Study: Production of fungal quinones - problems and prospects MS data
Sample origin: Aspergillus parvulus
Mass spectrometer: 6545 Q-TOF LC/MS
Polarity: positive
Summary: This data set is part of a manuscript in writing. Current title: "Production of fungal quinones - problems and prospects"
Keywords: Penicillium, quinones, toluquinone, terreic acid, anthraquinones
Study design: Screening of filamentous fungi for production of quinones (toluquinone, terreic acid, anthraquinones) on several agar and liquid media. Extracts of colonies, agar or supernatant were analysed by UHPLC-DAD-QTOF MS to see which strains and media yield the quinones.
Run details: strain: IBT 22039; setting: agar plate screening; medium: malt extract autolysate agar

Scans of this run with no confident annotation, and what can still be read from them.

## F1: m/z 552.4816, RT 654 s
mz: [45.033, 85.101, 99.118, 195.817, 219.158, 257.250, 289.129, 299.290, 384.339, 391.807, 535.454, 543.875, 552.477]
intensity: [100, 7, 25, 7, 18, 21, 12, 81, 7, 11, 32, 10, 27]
Fragments with one fitting formula: 85.101 C6H13+, 45.033 C2H5O+.

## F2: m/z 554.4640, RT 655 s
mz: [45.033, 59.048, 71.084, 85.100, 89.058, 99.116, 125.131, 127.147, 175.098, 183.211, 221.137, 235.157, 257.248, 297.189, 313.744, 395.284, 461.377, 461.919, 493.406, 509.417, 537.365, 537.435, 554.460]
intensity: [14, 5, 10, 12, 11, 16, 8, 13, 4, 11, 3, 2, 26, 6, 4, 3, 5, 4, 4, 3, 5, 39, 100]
Ion formula C29H64NO8+; adduct and structure open. This scan alone may not settle the call. Estimated probability 0.92.
Possible structures for C29H60O8 [M+NH4]+ (probability): CCCCCCCCCCCCCCCOCCOCCOCCOCCOCCOCCOCCO (0.25) | other (0.75)
Peak formulas, by exact mass: 554.460 C29H64NO8+ precursor | 537.435 C29H61O8+ | 493.406 C27H57O7+ | 297.189 C13H29O7+ | 127.147 C9H19+ | 125.131 C9H17+ | 99.116 C7H15+ | 85.100 C6H13+ | 59.048 C3H7O+ | 45.033 C2H5O+

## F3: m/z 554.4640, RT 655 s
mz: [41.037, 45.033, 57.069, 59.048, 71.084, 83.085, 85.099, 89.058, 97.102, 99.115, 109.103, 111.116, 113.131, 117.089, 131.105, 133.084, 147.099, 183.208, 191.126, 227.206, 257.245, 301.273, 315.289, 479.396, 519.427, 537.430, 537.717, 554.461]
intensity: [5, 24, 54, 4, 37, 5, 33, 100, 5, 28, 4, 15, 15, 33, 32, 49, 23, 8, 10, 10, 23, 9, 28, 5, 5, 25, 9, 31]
Likely formula C29H60O8 ([M+NH4]+, ion C29H64NO8+). Estimated probability 0.75.
Possible structures for C29H60O8 [M+NH4]+ (probability): CCCCCCCCCCCCCCCOCCOCCOCCOCCOCCOCCOCCO (0.31) | other (0.69)
Peak formulas, by exact mass: 554.461 C29H64NO8+ precursor | 537.430 C29H61O8+ | 301.273 C18H37O3+ | 257.245 C16H33O2+ | 191.126 C9H19O4+ | 131.105 C7H15O2+ | 113.131 C8H17+ | 111.116 C8H15+ | 99.115 C7H15+ | 83.085 C6H11+ | 71.084 C5H11+ | 59.048 C3H7O+ | 57.069 C4H9+ | 45.033 C2H5O+

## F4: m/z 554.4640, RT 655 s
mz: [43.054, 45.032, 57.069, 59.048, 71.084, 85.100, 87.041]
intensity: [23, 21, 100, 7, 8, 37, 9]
Likely formula C29H60O8 ([M+NH4]+, ion C29H64NO8+). Estimated probability 0.76.
Possible structures for C29H60O8 [M+NH4]+ (probability): CCCCCCCCCCCCCCCOCCOCCOCCOCCOCCOCCOCCO (0.19) | CCCCCCCCCCCCOCCOCCOCCOCCOCCCCCOCCOCCO (0.06) | CCCCCCCCCCCCCOCC(C)OCC(C)OCCOCCOCCOCCOCCO (0.06) | CCCCCCCCCCCCCCOCC(C)OCCOCCOCCOCCOCCOCCO (0.04) | CCCCCCCCCCCCOCC(C)OCC(C)OCC(C)OCCOCCOCCOCCO (0.03) | other (0.62)
Peak formulas, by exact mass: 85.100 C6H13+ | 71.084 C5H11+ | 59.048 C3H7O+ | 57.069 C4H9+ | 45.032 C2H5O+ | 43.054 C3H7+

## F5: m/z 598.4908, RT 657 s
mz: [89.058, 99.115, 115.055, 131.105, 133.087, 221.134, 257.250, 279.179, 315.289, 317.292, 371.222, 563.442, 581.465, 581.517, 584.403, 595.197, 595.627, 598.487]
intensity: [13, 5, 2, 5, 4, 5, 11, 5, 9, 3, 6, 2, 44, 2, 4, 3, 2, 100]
Best ion formula, uncertain: C31H68NO9+. This scan alone may not settle the call.

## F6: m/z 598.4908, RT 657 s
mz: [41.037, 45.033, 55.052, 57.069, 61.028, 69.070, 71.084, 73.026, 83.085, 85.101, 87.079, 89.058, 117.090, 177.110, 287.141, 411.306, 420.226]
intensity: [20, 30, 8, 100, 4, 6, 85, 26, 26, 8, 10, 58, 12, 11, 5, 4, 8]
Tentatively CCCCCCCCCCCCCCCOCCOCCOCCOCCOCCOCCOCCOCCO or a related isomer (C31H64O9, [M+NH4]+). Estimated probability 0.52.
Possible structures for C31H64O9 [M+NH4]+ (probability): CCCCCCCCCCCCOCC(C)OCC(C)OCC(C)OCCOCCOCCOCCOCCO (0.20) | CCCCCCCCCCCCCCCOCCOCCOCCOCCOCCOCCOCCOCCO (0.12) | CCCCCCCCCCCCCOCC(C)OCC(C)OCCOCCOCCOCCOCCOCCO (0.06) | other (0.62)
Peak formulas, by exact mass: 117.090 C6H13O2+ | 87.079 C5H11O+ | 85.101 C6H13+ | 83.085 C6H11+ | 71.084 C5H11+ | 69.070 C5H9+ | 61.028 C2H5O2+ | 57.069 C4H9+ | 45.033 C2H5O+

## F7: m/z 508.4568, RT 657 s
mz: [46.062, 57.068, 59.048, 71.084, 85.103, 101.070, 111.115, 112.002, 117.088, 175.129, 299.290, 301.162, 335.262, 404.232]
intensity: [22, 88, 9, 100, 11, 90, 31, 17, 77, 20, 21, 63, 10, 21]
Fragments with one fitting formula: 112.002 C4H2NO3+, 111.115 C8H15+, 101.070 C4H9N2O+, 71.084 C5H11+, 59.048 C3H7O+.

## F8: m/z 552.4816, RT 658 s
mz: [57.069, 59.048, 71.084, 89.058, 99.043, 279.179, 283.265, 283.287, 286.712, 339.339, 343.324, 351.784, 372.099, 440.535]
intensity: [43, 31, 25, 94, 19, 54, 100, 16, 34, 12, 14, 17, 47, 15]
Fragments with one fitting formula: 71.084 C5H11+, 59.048 C3H7O+, 57.069 C4H9+.

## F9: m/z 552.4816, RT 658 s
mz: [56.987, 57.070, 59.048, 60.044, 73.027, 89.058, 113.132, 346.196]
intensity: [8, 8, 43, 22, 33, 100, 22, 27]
Fragments with one fitting formula: 113.132 C8H17+, 89.058 C4H9O2+, 60.044 C2H6NO+, 59.048 C3H7O+, 57.070 C4H9+.

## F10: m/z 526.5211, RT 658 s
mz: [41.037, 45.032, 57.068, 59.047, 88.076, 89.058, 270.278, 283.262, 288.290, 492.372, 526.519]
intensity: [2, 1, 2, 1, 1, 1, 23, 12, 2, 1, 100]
Likely formula C33H67NO3 ([M+H]+, ion C33H68NO3+). Class: Fatty Acyls. This scan alone may not settle the call. Estimated probability 0.84.
Peak formulas, by exact mass: 526.519 C33H68NO3+ precursor | 283.262 C18H35O2+ | 270.278 C17H36NO+ | 88.076 C4H10NO+ | 45.032 C2H5O+ | 41.037 C3H5+

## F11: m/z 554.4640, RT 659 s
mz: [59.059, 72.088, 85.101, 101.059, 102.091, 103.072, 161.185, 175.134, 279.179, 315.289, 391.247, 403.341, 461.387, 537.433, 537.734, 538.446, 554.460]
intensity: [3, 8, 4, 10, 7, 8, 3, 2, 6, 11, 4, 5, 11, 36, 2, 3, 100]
Best ion formula, uncertain: C29H64NO8+. This scan alone may not settle the call. Estimated probability 0.88.
Possible structures for C29H60O8 [M+NH4]+ (probability): CCCCCCCCCCCCCCCOCCOCCOCCOCCOCCOCCOCCO (0.17) | CCCCCCCCCCCCOCCOCCOCCOCCOCCCCCOCCOCCO (0.03) | other (0.80)
Peak formulas, by exact mass: 554.460 C29H64NO8+ precursor | 537.433 C29H61O8+ | 279.179 C13H27O6+ | 101.059 C5H9O2+ | 85.101 C6H13+

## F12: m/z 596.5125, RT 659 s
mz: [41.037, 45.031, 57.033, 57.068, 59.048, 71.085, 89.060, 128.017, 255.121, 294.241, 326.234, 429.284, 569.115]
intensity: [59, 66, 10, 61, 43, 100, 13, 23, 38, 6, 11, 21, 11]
Best ion formula, uncertain: C32H70NO8+.

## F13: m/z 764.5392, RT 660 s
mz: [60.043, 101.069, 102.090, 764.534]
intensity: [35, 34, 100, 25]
Fragments with one fitting formula: 101.069 C4H9N2O+, 60.043 C2H6NO+.

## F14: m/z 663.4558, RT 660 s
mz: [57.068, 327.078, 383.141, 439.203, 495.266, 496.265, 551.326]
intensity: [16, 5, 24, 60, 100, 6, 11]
Ion formula C42H64O4P+; adduct and structure open. This scan alone may not settle the call.

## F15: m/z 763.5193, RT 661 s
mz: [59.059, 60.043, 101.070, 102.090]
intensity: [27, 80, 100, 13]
Fragments with one fitting formula: 101.070 C4H9N2O+, 59.059 C2H7N2+.

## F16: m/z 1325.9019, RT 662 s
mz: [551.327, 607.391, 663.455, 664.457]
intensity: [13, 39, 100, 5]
Ion formula C84H127O8P2+; adduct and structure open. Another ion of the same compound would help confirm this. Much of the strong signal is not assigned to this ion.

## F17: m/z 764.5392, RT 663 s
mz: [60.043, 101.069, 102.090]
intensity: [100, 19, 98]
Fragments with one fitting formula: 101.069 C4H9N2O+, 60.043 C2H6NO+.

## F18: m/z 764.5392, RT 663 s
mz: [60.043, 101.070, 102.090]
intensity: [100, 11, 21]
Fragments with one fitting formula: 101.070 C4H9N2O+, 60.043 C2H6NO+.

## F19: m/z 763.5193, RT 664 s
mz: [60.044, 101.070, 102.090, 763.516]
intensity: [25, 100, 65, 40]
Fragments with one fitting formula: 101.070 C4H9N2O+, 60.044 C2H6NO+.
